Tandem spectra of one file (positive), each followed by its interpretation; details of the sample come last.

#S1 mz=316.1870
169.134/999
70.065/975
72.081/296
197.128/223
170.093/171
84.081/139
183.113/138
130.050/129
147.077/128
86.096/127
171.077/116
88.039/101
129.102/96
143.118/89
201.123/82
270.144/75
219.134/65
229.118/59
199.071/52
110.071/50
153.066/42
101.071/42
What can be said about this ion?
[M+H]+ of C14H25N3O5; probably Pro-Val-Thr, CC(C)C(NC(=O)C1CCCN1)C(=O)NC(C(=O)O)C(C)O or a near isomer. Retention 119 s.
Peaks:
  270.144 C12H20N3O4+ loss of C2H6O
  229.118 C10H17N2O4+ loss of C4H9NO
  219.134 C9H19N2O4+ loss of C5H7NO
  201.123 C9H17N2O3+
  199.071 C8H11N2O4+
  197.128 C10H17N2O2+
  183.113 C9H15N2O2+
  171.077 C7H11N2O3+
  170.093 C7H12N3O2+
  169.134 C9H17N2O+
  153.066 C7H9N2O2+
  147.077 C5H11N2O3+
  143.118 C7H15N2O+
  130.050 C5H8NO3+
  129.102 C6H13N2O+
  110.071 C5H8N3+
  101.071 C4H9N2O+
  88.039 C3H6NO2+
  86.096 C5H12N+
  84.081 C5H10N+
  72.081 C4H10N+
  70.065 C4H8N+
Structure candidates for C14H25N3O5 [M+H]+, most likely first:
  Pro-Val-Thr, CC(C)C(NC(=O)C1CCCN1)C(=O)NC(C(=O)O)C(C)O 0.73
  not listed 0.27

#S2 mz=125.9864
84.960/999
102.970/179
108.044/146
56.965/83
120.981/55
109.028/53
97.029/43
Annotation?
Probably not a sample metabolite as such: calcium adduct ion, CaC3H4NO2+. Retention 120 s.

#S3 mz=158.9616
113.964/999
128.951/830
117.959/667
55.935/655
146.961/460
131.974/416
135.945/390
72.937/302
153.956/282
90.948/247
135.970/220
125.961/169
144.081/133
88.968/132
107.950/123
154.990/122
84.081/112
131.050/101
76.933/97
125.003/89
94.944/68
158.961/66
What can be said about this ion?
Reads as inorganic or metal-containing ion. Retention 121 s.

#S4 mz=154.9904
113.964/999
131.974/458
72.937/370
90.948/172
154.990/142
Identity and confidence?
Reads as inorganic or metal-containing ion. Retention 122 s.

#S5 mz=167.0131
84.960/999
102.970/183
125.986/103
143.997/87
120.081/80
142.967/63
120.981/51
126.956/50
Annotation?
Reads as inorganic or metal-containing ion. Retention 123 s.

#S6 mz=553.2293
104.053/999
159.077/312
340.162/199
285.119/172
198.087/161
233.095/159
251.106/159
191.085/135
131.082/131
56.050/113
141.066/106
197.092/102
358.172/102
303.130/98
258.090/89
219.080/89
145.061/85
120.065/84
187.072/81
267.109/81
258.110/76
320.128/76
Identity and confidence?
C20H37N6O10S+; most likely C20H36N6O10S as [M+H]+. No structure assigned. Retention 124 s.
Peaks:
  340.162 C14H22N5O5+
  320.128 C12H22N3O5S+
  285.119 C11H17N4O5+
  267.109 C11H15N4O4+
  258.090 C10H16N3O3S+
  198.087 C8H12N3O3+
  197.092 C9H13N2O3+
  187.072 C7H11N2O4+
  159.077 C6H11N2O3+
  145.061 C5H9N2O3+
  141.066 C6H9N2O2+
  131.082 C5H11N2O2+
  120.065 C4H10NO3+
  104.053 C4H10NS+
  56.050 C3H6N+

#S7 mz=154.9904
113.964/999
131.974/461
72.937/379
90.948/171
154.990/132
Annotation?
Reads as inorganic or metal-containing ion. Retention 127 s.

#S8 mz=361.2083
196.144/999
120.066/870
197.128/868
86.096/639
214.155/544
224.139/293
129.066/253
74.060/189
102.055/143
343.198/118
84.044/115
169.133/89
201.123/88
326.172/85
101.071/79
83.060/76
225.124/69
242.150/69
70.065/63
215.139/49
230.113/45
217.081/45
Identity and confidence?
C15H29N4O6+; most likely C15H28N4O6 as [M+H]+. No structure assigned. Retention 131 s.
Peaks:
  343.198 C15H27N4O5+ loss of H2O
  326.172 C15H24N3O5+ loss of H2O + NH3
  242.150 C11H20N3O3+
  230.113 C9H16N3O4+
  225.124 C11H17N2O3+
  224.139 C11H18N3O2+
  217.081 C8H13N2O5+
  215.139 C10H19N2O3+
  214.155 C10H20N3O2+
  201.123 C9H17N2O3+
  197.128 C10H17N2O2+
  196.144 C10H18N3O+
  169.133 C9H17N2O+
  129.066 C5H9N2O2+
  120.066 C4H10NO3+
  102.055 C4H8NO2+
  101.071 C4H9N2O+
  86.096 C5H12N+
  84.044 C4H6NO+
  83.060 C4H7N2+
  74.060 C3H8NO+
  70.065 C4H8N+
Structure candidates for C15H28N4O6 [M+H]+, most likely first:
  Gln-Leu-Thr, CC(C)CC(NC(=O)C(N)CCC(N)=O)C(=O)NC(C(=O)O)C(C)O 0.11
  Gln-Ile-Thr, CCC(C)C(NC(=O)C(N)CCC(N)=O)C(=O)NC(C(=O)O)C(C)O 0.08
  not listed 0.81

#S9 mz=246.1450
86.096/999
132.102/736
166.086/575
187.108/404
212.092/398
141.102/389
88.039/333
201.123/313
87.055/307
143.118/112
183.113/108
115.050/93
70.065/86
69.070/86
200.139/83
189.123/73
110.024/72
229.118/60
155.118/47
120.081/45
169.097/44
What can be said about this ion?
C10H20N3O4+; most likely C10H19N3O4 as [M+H]+. No structure assigned. Class: Carboxylic acids and derivatives. Retention 141 s.
Peaks:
  229.118 C10H17N2O4+ loss of NH3
  201.123 C9H17N2O3+ loss of CH3NO
  200.139 C9H18N3O2+ loss of CH2O2
  189.123 C8H17N2O3+ loss of C2H3NO
  187.108 C8H15N2O3+ loss of C2H5NO
  183.113 C9H15N2O2+ loss of CH5NO2
  169.097 C8H13N2O2+ loss of C2H7NO2
  166.086 C9H12NO2+ loss of CH8N2O2
  155.118 C8H15N2O+ loss of C2H5NO3
  143.118 C7H15N2O+
  141.102 C7H13N2O+
  132.102 C6H14NO2+
  120.081 C8H10N+
  115.050 C4H7N2O2+
  110.024 C5H4NO2+
  88.039 C3H6NO2+
  87.055 C3H7N2O+
  86.096 C5H12N+
  70.065 C4H8N+
  69.070 C5H9+
Structure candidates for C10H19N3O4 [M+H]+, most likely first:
  Asn-Leu, CC(C)CC(NC(=O)C(N)CC(N)=O)C(=O)O 0.12
  Asparaginyl-Isoleucine, CCC(C)C(NC(=O)C(N)CC(N)=O)C(=O)O 0.04
  not listed 0.84

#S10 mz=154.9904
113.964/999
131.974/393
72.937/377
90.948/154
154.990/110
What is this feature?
Reads as inorganic or metal-containing ion. Retention 141 s.

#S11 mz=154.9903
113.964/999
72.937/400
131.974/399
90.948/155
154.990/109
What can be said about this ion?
Reads as inorganic or metal-containing ion. Retention 149 s.

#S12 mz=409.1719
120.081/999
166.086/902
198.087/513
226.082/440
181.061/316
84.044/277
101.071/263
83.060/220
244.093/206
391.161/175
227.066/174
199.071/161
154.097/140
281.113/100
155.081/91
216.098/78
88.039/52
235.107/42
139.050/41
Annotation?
[M+H]+ of C18H24N4O7; a weak lead is Gln-Asp-Phe, NC(=O)CCC(N)C(=O)NC(CC(=O)O)C(=O)NC(Cc1ccccc1)C(=O)O or something close to it. Class: Polypeptides. Retention 156 s.
Peaks:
  391.161 C18H23N4O6+ loss of H2O
  281.113 C13H17N2O5+
  244.093 C9H14N3O5+
  235.107 C12H15N2O3+
  227.066 C9H11N2O5+
  226.082 C9H12N3O4+
  216.098 C8H14N3O4+
  199.071 C8H11N2O4+
  198.087 C8H12N3O3+
  181.061 C8H9N2O3+
  166.086 C9H12NO2+
  155.081 C7H11N2O2+
  154.097 C7H12N3O+
  139.050 C6H7N2O2+
  120.081 C8H10N+
  101.071 C4H9N2O+
  88.039 C3H6NO2+
  84.044 C4H6NO+
  83.060 C4H7N2+
Structure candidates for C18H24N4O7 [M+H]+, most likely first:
  Gln-Asp-Phe, NC(=O)CCC(N)C(=O)NC(CC(=O)O)C(=O)NC(Cc1ccccc1)C(=O)O 0.65
  not listed 0.35

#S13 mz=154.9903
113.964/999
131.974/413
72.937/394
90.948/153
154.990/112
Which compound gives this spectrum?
Reads as inorganic or metal-containing ion. Retention 159 s.

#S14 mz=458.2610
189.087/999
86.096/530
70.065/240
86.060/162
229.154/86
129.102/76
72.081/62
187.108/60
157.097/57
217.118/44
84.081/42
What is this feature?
Best ion formula, uncertain: C20H36N5O7+. Retention 163 s.
Peaks:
  229.154 C11H21N2O3+
  217.118 C9H17N2O4+
  189.087 C7H13N2O4+
  187.108 C8H15N2O3+
  157.097 C7H13N2O2+
  129.102 C6H13N2O+
  86.096 C5H12N+
  86.060 C4H8NO+
  84.081 C5H10N+
  72.081 C4H10N+
  70.065 C4H8N+

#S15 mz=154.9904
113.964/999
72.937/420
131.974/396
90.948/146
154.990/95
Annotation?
Reads as inorganic or metal-containing ion. Retention 167 s.

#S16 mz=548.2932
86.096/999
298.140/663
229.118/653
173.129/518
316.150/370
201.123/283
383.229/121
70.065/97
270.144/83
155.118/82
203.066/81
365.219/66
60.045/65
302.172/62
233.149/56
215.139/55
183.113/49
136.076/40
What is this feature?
C23H42N5O10+; most likely C23H41N5O10 as [M+H]+. No structure assigned. Retention 167 s.
Peaks:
  383.229 C18H31N4O5+
  365.219 C18H29N4O4+
  316.150 C13H22N3O6+
  302.172 C13H24N3O5+
  298.140 C13H20N3O5+
  270.144 C12H20N3O4+
  233.149 C10H21N2O4+
  229.118 C10H17N2O4+
  215.139 C10H19N2O3+
  203.066 C7H11N2O5+
  201.123 C9H17N2O3+
  183.113 C9H15N2O2+
  173.129 C8H17N2O2+
  155.118 C8H15N2O+
  136.076 C8H10NO+
  86.096 C5H12N+
  70.065 C4H8N+
  60.045 C2H6NO+
Structure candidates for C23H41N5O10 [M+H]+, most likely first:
  CCC(C)C(N)C(=O)NC(CC(=O)O)C(=O)NC(CC(C)C)C(=O)NC(C(=O)NC(CO)C(=O)O)C(C)O 0.04
  CCC(C)C(N)C(=O)NC(CC(=O)O)C(=O)NC(C(=O)NC(C(=O)NC(C(=O)O)C(C)O)C(C)C)C(C)O (in silico) 0.04
  CCC(C)C(NC(=O)C(CO)NC(=O)C(CCC(=O)O)NC(=O)C(N)C(C)C)C(=O)NC(C(=O)O)C(C)O (in silico) 0.03
  not listed 0.89

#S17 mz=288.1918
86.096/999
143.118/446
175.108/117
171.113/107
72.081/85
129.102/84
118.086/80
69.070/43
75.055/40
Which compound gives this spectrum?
[M+H]+ of C13H25N3O4; a weak lead is Ile-Gly-Val, CCC(C)C(N)C(=O)NCC(=O)NC(C(=O)O)C(C)C or something close to it. Class: Polypeptides. Retention 170 s.
Peaks:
  175.108 C7H15N2O3+
  171.113 C8H15N2O2+
  143.118 C7H15N2O+
  129.102 C6H13N2O+
  118.086 C5H12NO2+
  86.096 C5H12N+
  75.055 C2H7N2O+
  72.081 C4H10N+
  69.070 C5H9+
Structure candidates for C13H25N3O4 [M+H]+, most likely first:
  Ile-Gly-Val, CCC(C)C(N)C(=O)NCC(=O)NC(C(=O)O)C(C)C 0.56
  Leu-Gly-Val, CC(C)CC(N)C(=O)NCC(=O)NC(C(=O)O)C(C)C 0.06
  not listed 0.38

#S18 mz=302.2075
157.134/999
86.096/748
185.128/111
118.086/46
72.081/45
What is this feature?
[M+H]+ of C14H27N3O4; a weak lead is Ala-Ile-Val, CCC(C)C(NC(=O)C(C)N)C(=O)NC(C(=O)O)C(C)C or something close to it. Retention 172 s.
Peaks:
  185.128 C9H17N2O2+
  157.134 C8H17N2O+
  118.086 C5H12NO2+
  86.096 C5H12N+
  72.081 C4H10N+
Structure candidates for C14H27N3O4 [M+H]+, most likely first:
  Ala-Ile-Val, CCC(C)C(NC(=O)C(C)N)C(=O)NC(C(=O)O)C(C)C 0.59
  Ala-Leu-Val, CC(C)CC(NC(=O)C(C)N)C(=O)NC(C(=O)O)C(C)C 0.06
  not listed 0.35

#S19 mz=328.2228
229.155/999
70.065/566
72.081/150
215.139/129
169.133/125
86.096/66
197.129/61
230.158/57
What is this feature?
[M+H]+ of C16H29N3O4; a weak lead is Diprotin B, CC(C)CC(NC(=O)C1CCCN1C(=O)C(N)C(C)C)C(=O)O or something close to it. Retention 176 s.
Peaks:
  229.155 C11H21N2O3+ loss of C5H9NO
  215.139 C10H19N2O3+
  197.129 C10H17N2O2+
  169.133 C9H17N2O+
  86.096 C5H12N+
  72.081 C4H10N+
  70.065 C4H8N+
Structure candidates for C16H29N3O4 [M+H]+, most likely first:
  Diprotin B, CC(C)CC(NC(=O)C1CCCN1C(=O)C(N)C(C)C)C(=O)O 0.30
  CCC(C)C(NC(=O)C1CCCN1C(=O)C(N)C(C)C)C(=O)O 0.11
  not listed 0.59

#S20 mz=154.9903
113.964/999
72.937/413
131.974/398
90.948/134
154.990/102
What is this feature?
Reads as inorganic or metal-containing ion. Retention 178 s.

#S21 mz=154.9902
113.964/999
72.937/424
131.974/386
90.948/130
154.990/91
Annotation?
Reads as inorganic or metal-containing ion. Retention 184 s.

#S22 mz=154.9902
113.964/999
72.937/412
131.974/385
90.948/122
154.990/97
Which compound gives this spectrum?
Reads as inorganic or metal-containing ion. Retention 191 s.

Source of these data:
Organism listed for the study: Mammalia
MS platform: Q Exactive
Sample: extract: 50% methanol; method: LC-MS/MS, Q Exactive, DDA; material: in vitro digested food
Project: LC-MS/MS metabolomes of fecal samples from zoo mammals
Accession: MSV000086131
